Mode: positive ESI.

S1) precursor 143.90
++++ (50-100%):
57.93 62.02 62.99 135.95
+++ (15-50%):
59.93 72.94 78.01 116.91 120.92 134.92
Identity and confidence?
Reads as inorganic or metal-containing ion. Elutes at 93 s.

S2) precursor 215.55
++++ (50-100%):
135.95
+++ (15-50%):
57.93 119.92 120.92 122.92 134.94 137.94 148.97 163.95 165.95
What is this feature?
Reads as inorganic or metal-containing ion. Elutes at 94 s.

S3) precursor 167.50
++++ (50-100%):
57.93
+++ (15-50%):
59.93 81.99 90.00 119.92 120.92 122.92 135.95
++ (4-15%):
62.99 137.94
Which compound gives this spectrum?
Reads as inorganic or metal-containing ion. Elutes at 93 s.

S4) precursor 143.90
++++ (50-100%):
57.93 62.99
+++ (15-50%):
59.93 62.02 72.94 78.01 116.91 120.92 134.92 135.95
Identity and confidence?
Reads as inorganic or metal-containing ion. Elutes at 95 s.

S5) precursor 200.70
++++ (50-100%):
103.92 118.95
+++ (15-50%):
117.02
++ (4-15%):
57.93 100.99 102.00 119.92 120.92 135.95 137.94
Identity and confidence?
Reads as inorganic or metal-containing ion. Elutes at 96 s.

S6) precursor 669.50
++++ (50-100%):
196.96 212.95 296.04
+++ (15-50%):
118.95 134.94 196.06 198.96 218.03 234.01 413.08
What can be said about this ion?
Reads as inorganic or metal-containing ion. A better scan would help confirm this. Elutes at 94 s.

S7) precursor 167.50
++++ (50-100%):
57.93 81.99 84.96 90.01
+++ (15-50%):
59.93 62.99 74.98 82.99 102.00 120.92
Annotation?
Reads as inorganic or metal-containing ion. A better scan would help confirm this. Elutes at 96 s.

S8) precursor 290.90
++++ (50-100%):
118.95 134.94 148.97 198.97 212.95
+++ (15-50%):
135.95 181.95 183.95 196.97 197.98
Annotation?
Reads as inorganic or metal-containing ion. Elutes at 95 s.

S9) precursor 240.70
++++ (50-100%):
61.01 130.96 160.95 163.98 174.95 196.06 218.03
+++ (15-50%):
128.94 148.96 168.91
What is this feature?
Reads as inorganic or metal-containing ion. A better scan would help confirm this. Elutes at 93 s.

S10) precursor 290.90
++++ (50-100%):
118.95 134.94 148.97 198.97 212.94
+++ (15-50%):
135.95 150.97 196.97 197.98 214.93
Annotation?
Reads as inorganic or metal-containing ion. Elutes at 94 s.

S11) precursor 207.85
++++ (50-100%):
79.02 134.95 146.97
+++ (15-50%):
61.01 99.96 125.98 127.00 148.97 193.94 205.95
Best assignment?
Reads as inorganic or metal-containing ion. Elutes at 94 s.

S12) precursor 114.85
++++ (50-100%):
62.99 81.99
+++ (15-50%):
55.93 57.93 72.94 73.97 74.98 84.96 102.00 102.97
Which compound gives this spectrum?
Reads as inorganic or metal-containing ion. Elutes at 93 s.

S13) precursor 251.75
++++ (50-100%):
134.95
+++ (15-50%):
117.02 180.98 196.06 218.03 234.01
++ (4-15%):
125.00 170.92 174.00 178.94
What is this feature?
Reads as inorganic or metal-containing ion. Elutes at 95 s.

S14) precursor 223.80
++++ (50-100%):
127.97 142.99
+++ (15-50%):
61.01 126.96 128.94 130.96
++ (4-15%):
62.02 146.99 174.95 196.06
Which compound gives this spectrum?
Reads as inorganic or metal-containing ion. Elutes at 92 s.

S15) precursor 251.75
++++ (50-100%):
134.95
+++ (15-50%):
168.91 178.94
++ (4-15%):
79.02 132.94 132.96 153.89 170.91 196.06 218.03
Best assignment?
Reads as inorganic or metal-containing ion. Elutes at 93 s.

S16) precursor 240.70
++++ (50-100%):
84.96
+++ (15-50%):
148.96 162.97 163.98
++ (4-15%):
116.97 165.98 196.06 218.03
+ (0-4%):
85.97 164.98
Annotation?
Reads as inorganic or metal-containing ion. Elutes at 95 s.

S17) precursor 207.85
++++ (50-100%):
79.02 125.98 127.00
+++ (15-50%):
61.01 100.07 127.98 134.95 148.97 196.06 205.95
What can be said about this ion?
Reads as inorganic or metal-containing ion. Elutes at 95 s.

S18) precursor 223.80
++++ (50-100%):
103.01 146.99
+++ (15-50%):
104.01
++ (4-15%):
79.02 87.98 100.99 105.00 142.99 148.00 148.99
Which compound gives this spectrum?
Reads as inorganic or metal-containing ion. A better scan would help confirm this. Elutes at 95 s.

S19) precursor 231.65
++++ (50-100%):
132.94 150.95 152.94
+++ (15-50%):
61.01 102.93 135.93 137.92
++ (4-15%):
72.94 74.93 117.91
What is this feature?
Reads as inorganic or metal-containing ion. Elutes at 94 s.

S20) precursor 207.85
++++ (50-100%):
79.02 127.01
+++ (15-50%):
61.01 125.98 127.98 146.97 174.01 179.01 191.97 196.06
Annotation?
Reads as inorganic or metal-containing ion. Elutes at 96 s.

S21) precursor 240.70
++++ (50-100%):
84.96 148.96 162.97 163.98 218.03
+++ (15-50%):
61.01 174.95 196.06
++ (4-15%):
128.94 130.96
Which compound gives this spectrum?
Reads as inorganic or metal-containing ion. Elutes at 94 s.

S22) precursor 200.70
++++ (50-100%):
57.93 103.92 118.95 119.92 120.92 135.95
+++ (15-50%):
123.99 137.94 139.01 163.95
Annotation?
Reads as inorganic or metal-containing ion. Elutes at 94 s.

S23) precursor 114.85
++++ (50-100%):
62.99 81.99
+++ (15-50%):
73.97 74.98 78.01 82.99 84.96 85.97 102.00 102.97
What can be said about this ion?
Reads as inorganic or metal-containing ion. A better scan would help confirm this. Elutes at 94 s.

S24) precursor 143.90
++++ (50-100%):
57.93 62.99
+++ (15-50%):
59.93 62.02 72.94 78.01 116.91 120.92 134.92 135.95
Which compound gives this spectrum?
Reads as inorganic or metal-containing ion. Elutes at 96 s.

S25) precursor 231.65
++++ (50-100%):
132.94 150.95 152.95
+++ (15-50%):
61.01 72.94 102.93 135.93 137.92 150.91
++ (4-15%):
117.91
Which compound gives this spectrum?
Reads as inorganic or metal-containing ion. Elutes at 93 s.

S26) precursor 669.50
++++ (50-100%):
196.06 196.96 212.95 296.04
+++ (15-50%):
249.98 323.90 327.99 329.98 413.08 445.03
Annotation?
Reads as inorganic or metal-containing ion. A better scan would help confirm this. Elutes at 93 s.

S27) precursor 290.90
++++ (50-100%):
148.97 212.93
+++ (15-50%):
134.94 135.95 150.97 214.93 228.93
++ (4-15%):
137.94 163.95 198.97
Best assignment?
Reads as inorganic or metal-containing ion. Elutes at 93 s.

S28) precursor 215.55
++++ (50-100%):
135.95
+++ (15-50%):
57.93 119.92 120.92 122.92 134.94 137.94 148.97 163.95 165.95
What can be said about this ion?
Reads as inorganic or metal-containing ion. Elutes at 95 s.

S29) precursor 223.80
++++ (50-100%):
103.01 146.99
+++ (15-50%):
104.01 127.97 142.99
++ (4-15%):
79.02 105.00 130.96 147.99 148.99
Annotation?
Reads as inorganic or metal-containing ion. A better scan would help confirm this. Elutes at 94 s.

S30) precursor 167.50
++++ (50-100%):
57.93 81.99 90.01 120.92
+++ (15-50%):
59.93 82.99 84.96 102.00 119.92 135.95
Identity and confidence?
Reads as inorganic or metal-containing ion. Elutes at 95 s.

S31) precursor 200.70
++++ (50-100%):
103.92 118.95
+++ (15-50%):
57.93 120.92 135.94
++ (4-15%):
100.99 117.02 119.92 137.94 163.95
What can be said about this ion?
Reads as inorganic or metal-containing ion. Elutes at 95 s.

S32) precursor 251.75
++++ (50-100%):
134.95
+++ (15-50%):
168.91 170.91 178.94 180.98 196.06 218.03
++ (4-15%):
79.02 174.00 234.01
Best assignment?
Reads as inorganic or metal-containing ion. Elutes at 94 s.

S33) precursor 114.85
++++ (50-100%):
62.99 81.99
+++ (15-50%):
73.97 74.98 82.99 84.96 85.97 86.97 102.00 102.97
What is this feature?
Reads as inorganic or metal-containing ion. A better scan would help confirm this. Elutes at 96 s.

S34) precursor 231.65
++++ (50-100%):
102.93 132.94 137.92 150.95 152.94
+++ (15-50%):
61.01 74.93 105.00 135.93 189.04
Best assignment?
Reads as inorganic or metal-containing ion. Elutes at 95 s.

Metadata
Species: Brachypodium distachyon
Mass spectrometer: TripleTOF 6600
Preparation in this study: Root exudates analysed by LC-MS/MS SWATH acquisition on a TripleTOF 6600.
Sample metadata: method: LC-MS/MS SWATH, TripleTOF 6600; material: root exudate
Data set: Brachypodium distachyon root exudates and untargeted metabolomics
